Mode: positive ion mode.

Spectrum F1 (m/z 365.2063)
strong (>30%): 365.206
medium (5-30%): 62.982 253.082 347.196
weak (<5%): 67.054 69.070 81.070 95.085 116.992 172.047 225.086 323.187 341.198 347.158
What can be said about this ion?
Mass differences fit H2O to 347.196. Small ions: 95.085 C7H11+, 81.070 C6H9+, 69.070 C5H9+, 67.054 C5H7+. Elutes at 6.6 min.

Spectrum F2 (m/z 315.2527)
strong (>30%): 57.070 [C4H9+] 67.055 [C5H7+] 69.070 [C5H9+] 71.086 [C5H11+] 81.070 [C6H9+] 83.086 [C6H11+] 95.086 [C7H11+] 97.101 [C7H13+] 109.101 [C8H13+] 121.101 [C9H13+] 135.117 [C10H15+] 251.095 279.231 [C18H31O2+ (2 H2O lost)] 315.255 [C18H35O4+ precursor]
Best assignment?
[M+H]+ of C18H34O4; a weak lead is Octadecanedioic acid, O=C(O)CCCCCCCCCCCCCCCCC(=O)O or something close to it. Elutes at 6.6 min.
Chance of each structure for C18H34O4 [M+H]+: Octadecanedioic acid, O=C(O)CCCCCCCCCCCCCCCCC(=O)O 0.57 | not listed 0.43

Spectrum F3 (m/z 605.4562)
strong (>30%): 67.055 [C5H7+] 69.070 [C5H9+] 81.070 [C6H9+] 93.070 [C7H9+] 95.086 [C7H11+] 105.070 [C8H9+] 107.086 [C8H11+] 119.086 [C9H11+] 131.086 [C10H11+] 605.456 [C40H61O4+ precursor]
medium (5-30%): 91.054 [C7H7+] 121.101 [C9H13+] 145.101 [C11H13+] 169.101 [C13H13+]
Identity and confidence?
Ion formula probably C40H61O4+. Elutes at 6.6 min.

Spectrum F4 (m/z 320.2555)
strong (>30%): 320.256 [C18H35NNaO2+ precursor]
weak (<5%): 81.070 [C6H9+] 95.086 [C7H11+] 255.126
Best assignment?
The ion is C18H35NNaO2+. This ion alone may not settle the call. Elutes at 6.6 min.

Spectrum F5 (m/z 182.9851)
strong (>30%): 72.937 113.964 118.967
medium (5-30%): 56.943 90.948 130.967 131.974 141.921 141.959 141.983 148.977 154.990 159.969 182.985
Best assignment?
Reads as inorganic or metal-containing ion. Elutes at 6.6 min.

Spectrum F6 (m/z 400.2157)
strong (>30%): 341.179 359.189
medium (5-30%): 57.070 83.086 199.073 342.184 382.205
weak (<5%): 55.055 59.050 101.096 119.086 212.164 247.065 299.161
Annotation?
Mass differences fit H2O to 382.205. Small ions: 83.086 C6H11+, 57.070 C4H9+. Elutes at 6.6 min.

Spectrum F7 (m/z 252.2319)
strong (>30%): 67.055 [C5H7+] 69.070 [C5H9+] 81.070 [C6H9+] 83.086 [C6H11+] 95.086 [C7H11+] 97.101 [C7H13+] 109.101 [C8H13+] 121.101 [C9H13+] 123.117 [C9H15+] 133.101 [C10H13+] 217.195 [C16H25+ (H2O + NH3 lost)] 235.206 [C16H27O+ (NH3 lost)] 252.232 [C16H30NO+ precursor]
medium (5-30%): 137.133 [C10H17+]
Best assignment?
A weak lead: FA 16:2 amide, C16H29NO, [M+H]+. Elutes at 6.7 min.

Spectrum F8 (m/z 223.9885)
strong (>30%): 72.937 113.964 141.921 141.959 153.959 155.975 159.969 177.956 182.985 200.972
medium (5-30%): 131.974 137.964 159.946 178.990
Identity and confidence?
Reads as inorganic or metal-containing ion. Elutes at 6.7 min.

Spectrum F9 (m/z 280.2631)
strong (>30%): 57.070 [C4H9+] 67.055 [C5H7+] 69.070 [C5H9+] 81.070 [C6H9+] 83.086 [C6H11+] 95.086 [C7H11+] 97.101 [C7H13+] 109.101 [C8H13+] 121.101 [C9H13+] 123.117 [C9H15+] 133.101 [C10H13+] 245.226 [C18H29+ (H2O + NH3 lost)] 263.237 [C18H31O+ (NH3 lost)] 280.263 [C18H34NO+ precursor]
Identity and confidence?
The ion is C18H34NO+. Class: Fatty Acyls. Elutes at 6.7 min.

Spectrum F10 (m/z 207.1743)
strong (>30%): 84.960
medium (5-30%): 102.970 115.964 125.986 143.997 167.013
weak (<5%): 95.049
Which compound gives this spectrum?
Ion formula probably C14H23O+. This scan alone may not settle the call. Some main peaks are unassigned, so the spectrum may be mixed. Elutes at 6.7 min.

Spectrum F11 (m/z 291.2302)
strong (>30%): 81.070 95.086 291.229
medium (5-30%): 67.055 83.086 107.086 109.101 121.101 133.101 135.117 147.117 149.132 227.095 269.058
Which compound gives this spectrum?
Small ions: 149.132 C11H17+, 147.117 C11H15+, 135.117 C10H15+, 133.101 C10H13+, 121.101 C9H13+, 109.101 C8H13+, 107.086 C8H11+, 95.086 C7H11+, 83.086 C6H11+, 81.070 C6H9+, 67.055 C5H7+. Elutes at 6.7 min.

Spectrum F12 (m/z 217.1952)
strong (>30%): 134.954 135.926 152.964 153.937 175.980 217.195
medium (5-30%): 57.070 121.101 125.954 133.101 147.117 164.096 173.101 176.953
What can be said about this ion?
Ion formula probably C16H25+. This scan alone may not settle the call. Some main peaks are unassigned, so the spectrum may be mixed. Elutes at 6.7 min.

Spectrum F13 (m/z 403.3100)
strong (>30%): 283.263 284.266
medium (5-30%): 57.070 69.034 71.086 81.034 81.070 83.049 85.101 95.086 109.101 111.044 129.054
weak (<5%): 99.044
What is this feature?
Small ions: 129.054 C6H9O3+, 111.044 C6H7O2+, 109.101 C8H13+, 95.086 C7H11+, 85.101 C6H13+, 83.049 C5H7O+, 81.070 C6H9+, 81.034 C5H5O+, 71.086 C5H11+, 69.034 C4H5O+, 57.070 C4H9+. Elutes at 6.7 min.

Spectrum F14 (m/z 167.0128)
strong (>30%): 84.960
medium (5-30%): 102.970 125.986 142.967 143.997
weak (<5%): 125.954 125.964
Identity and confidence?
Reads as inorganic or metal-containing ion. Elutes at 6.7 min.

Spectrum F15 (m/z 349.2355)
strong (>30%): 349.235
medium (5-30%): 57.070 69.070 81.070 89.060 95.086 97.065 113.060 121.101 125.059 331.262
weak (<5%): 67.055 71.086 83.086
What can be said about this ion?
Small ions: 125.059 C7H9O2+, 121.101 C9H13+, 113.060 C6H9O2+, 97.065 C6H9O+, 95.086 C7H11+, 89.060 C4H9O2+, 83.086 C6H11+, 81.070 C6H9+, 71.086 C5H11+, 69.070 C5H9+, 67.055 C5H7+, 57.070 C4H9+. Elutes at 6.8 min.

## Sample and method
Organism or sample type: Mus musculus
Instrument: Q Exactive
Study design: Mouse serum metabolomics comparing sleep-deprived mice with controls. Serum was collected at necropsy and analysed by untargeted LC-MS/MS in positive mode.
Preparation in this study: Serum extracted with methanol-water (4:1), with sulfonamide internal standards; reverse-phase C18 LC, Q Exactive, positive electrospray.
This injection: extract: methanol-water (4:1); treatment: control (no sleep deprivation); health: healthy; material: serum; strain: C57BL/6N; method: C18 reverse phase, positive mode, Q Exactive
Title: ONR Primary - plasma
Tags: sleep, GNPS, plasma, metabolomics
